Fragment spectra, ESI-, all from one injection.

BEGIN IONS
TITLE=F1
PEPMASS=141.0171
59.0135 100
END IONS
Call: Likely formula C4H8O4 ([M+Na-2H]-, ion C4H6NaO4-). Another ion of the same compound would help confirm this. Estimated probability 0.83. Observed at 349 s. Energy setting: 35.
Peaks: 59.0135 C2H3O2- (loss of C2H3NaO2)

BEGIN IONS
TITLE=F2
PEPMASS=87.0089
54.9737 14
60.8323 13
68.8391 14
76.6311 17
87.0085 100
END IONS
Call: Ion formula probably C3H3O3-. A better scan would help confirm this. Observed at 350 s. Energy setting: 35.

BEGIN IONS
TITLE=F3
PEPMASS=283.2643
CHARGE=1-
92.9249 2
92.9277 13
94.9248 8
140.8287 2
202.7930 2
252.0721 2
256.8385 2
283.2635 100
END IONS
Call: Ion formula probably C18H35O2-. A better scan would help confirm this. Observed at 351 s. Energy setting: 35.

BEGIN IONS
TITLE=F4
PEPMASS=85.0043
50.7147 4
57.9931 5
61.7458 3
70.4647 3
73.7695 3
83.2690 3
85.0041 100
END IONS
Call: Ion formula C2HN2O2-; adduct and structure open. A better scan would help confirm this. Observed at 352 s. Energy setting: 35.

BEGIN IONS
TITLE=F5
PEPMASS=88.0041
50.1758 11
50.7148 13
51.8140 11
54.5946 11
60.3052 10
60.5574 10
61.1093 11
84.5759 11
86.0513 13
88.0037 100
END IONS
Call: Ion formula C2H2NO3-; adduct and structure open. A better scan would help confirm this. Observed at 352 s. Energy setting: 35.

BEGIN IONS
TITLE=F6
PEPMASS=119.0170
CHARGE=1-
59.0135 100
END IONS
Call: Likely formula C4H8O2S ([M-H]-, ion C4H7O2S-). A better scan would help confirm this. Estimated probability 0.83. The spectrum may be mixed. Observed at 352 s. Energy setting: 35.
Candidates for C4H8O2S [M-H]-, with the chance of each: 3-(Methylthio)propionic acid, CSCCC(=O)O 25%; 2-sulfanylethyl acetate, CC(=O)OCCS 3%; not listed 72%
Peaks: 59.0135 C2H3O2- (loss of C2H4S)

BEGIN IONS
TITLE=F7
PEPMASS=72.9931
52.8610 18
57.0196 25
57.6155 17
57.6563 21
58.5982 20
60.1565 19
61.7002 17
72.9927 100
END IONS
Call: Ion formula C2HO3-; adduct and structure open. A better scan would help confirm this. Observed at 352 s. Energy setting: 35.

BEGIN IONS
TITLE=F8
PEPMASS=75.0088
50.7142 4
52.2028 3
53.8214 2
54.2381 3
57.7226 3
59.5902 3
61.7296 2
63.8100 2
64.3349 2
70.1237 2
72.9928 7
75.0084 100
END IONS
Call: Ion formula C2H3O3-; adduct and structure open. A better scan would help confirm this. Observed at 353 s. Energy setting: 35.

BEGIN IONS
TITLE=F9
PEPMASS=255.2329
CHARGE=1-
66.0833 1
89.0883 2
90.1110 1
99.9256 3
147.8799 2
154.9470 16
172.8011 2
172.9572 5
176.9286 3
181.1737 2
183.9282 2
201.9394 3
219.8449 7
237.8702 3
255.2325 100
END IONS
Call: Ion formula C16H31O2-; adduct and structure open. Observed at 355 s. Energy setting: 35.

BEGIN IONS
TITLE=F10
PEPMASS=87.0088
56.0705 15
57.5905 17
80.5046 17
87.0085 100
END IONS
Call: Ion formula C3H3O3-; adduct and structure open. A better scan would help confirm this. Observed at 355 s. Energy setting: 35.

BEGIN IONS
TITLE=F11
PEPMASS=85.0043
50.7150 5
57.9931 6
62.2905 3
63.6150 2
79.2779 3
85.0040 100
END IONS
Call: Ion formula C2HN2O2-; adduct and structure open. A better scan would help confirm this. Observed at 356 s. Energy setting: 35.

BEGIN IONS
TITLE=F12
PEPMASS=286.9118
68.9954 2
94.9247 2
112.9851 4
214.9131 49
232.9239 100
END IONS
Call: Likely inorganic or metal-containing ion. Estimated probability 0.80. Observed at 356 s. Energy setting: 35.

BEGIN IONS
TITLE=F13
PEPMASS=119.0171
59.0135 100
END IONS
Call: Likely formula C4H8O2S ([M-H]-, ion C4H7O2S-). A better scan would help confirm this. Estimated probability 0.83. The spectrum may be mixed. Observed at 357 s. Energy setting: 35.
Candidates for C4H8O2S [M-H]-, with the chance of each: 3-(Methylthio)propionic acid, CSCCC(=O)O 25%; 2-sulfanylethyl acetate, CC(=O)OCCS 3%; not listed 72%
Peaks: 59.0135 C2H3O2- (loss of C2H4S)

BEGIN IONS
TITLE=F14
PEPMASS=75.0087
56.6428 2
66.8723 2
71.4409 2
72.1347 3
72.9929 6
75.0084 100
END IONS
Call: Ion formula C2H3O3-; adduct and structure open. A better scan would help confirm this. Observed at 357 s. Energy setting: 35.

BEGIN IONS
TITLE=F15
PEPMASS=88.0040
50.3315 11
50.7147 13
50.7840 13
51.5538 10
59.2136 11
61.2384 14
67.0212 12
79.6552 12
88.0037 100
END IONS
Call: Ion formula C2H2NO3-; adduct and structure open. A better scan would help confirm this. Observed at 357 s. Energy setting: 35.

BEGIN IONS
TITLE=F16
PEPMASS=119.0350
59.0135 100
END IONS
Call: Ion formula C4H7O4-; adduct and structure open. A better scan would help confirm this. Estimated probability 0.98. The spectrum may be mixed. Observed at 358 s. Energy setting: 35.
Peaks: 59.0135 C2H3O2- (loss of C2H4O2)

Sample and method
Organism or sample type: Homo sapiens
Instrument: Thermo Orbitrap Fusion Lumos Tribrid
This injection: material: pre-infusion CD19 CAR-T cells; method: HILIC negative mode; clinical group: leukemia; sample source: CAR-T cells; outcome: Long term responders
Study: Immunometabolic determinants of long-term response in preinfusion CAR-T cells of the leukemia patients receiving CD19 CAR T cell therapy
